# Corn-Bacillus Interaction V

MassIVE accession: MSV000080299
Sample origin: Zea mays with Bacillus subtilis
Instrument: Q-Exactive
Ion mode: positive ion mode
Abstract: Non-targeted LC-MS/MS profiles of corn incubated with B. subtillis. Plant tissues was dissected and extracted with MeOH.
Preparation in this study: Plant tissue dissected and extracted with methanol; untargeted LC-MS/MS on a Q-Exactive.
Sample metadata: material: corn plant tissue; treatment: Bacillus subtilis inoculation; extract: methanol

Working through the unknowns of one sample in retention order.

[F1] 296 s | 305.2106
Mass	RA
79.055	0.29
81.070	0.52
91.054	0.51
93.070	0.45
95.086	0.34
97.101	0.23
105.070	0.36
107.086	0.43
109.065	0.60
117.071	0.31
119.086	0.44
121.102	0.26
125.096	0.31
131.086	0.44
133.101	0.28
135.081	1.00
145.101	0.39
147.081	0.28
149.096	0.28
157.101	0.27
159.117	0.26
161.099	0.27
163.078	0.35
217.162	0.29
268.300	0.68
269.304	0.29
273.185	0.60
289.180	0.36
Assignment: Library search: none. No formula scored well. Mass differences fit CH4O to 273.185. Fragments with one fitting formula: 159.117 C12H15+, 157.101 C12H13+, 149.096 C10H13O+, 145.101 C11H13+, 135.081 C9H11O+, 133.101 C10H13+, 131.086 C10H11+, 125.096 C8H13O+, 121.102 C9H13+, 119.086 C9H11+, 109.065 C7H9O+, 107.086 C8H11+, 105.070 C8H9+, 97.101 C7H13+, 95.086 C7H11+, 93.070 C7H9+, 91.054 C7H7+, 81.070 C6H9+, 79.055 C6H7+. Possible markers: 91.054 (benzyl or tropylium).

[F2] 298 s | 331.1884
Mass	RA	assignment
105.034	0.10	C7H5O+
149.060	1.00	C9H9O2+
150.063	0.07
331.188	0.46	precursor
Assignment: Tentatively 2-(2-heptoxyethoxy)ethyl benzoate, CCCCCCCOCCOCCOC(=O)c1ccccc1 (C18H28O4, [M+Na]+). (p = 0.58).
Ranked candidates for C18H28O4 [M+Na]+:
2-(2-heptoxyethoxy)ethyl benzoate, CCCCCCCOCCOCCOC(=O)c1ccccc1 (0.58)
other (0.42)

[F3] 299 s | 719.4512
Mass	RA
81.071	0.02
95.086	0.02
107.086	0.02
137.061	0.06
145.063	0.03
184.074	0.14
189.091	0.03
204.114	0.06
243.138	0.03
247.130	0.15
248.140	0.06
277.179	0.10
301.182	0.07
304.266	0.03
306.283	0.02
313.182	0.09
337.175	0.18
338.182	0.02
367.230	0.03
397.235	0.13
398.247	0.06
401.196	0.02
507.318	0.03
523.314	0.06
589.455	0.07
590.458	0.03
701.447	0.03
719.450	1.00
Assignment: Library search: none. No formula scored well. Fragments with one fitting formula: 107.086 C8H11+, 95.086 C7H11+.
